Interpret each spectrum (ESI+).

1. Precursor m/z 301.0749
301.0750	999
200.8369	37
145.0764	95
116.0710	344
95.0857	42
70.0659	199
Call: Tentative composition C14H13N4O2S+. A better scan would help confirm this. RT 958 s.

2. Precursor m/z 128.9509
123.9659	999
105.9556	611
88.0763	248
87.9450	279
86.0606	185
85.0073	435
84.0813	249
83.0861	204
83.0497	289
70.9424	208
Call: Unassigned. RT 957 s.

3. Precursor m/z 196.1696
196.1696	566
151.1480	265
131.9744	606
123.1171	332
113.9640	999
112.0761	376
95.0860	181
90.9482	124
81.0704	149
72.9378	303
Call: Tentative composition C12H22NO+. Much of the strong signal is not assigned to this ion. RT 956 s.

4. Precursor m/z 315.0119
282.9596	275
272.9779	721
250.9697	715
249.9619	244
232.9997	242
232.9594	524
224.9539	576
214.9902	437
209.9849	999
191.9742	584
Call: Reads as inorganic or metal-containing ion. RT 959 s.

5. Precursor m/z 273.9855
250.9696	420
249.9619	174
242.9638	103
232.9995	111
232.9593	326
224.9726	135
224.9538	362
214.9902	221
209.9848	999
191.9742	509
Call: Reads as inorganic or metal-containing ion. RT 958 s.

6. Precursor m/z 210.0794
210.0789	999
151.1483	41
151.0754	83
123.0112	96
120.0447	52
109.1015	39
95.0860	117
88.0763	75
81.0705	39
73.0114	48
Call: Likely 3[N-Morpholino]propane sulfonic acid, O=S(=O)(O)CCCN1CCOCC1 or a close isomer (C7H15NO4S, [M+H]+). RT 960 s.
Chance of each structure: 3[N-Morpholino]propane sulfonic acid, O=S(=O)(O)CCCN1CCOCC1 as [M+H]+: 24% | 3-[bis(2-hydroxyethyl)amino]propane-1-sulfonic acid, O=S(=O)(O)CCCN(CCO)CCO as [M+H-H2O]+: 9% | other: 67%
Annotated peaks: 73.0114 C3H5S+ | 81.0705 C6H9+ | 88.0763 C4H10NO+ | 95.0860 C7H11+ | 120.0447 C7H6NO+ loss of H10O3S | 123.0112 C3H7O3S+ loss of C4H9NO | 210.0789 C7H16NO4S+ precursor

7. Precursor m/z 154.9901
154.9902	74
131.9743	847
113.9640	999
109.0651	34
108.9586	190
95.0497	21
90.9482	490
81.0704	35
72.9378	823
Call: Reads as inorganic or metal-containing ion. RT 960 s.

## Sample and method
Organism or sample type: Streptomyces scabies
MS platform: Q Exactive
Sample metadata: medium: MYM; extract: methanol; genotype: wild type
Study: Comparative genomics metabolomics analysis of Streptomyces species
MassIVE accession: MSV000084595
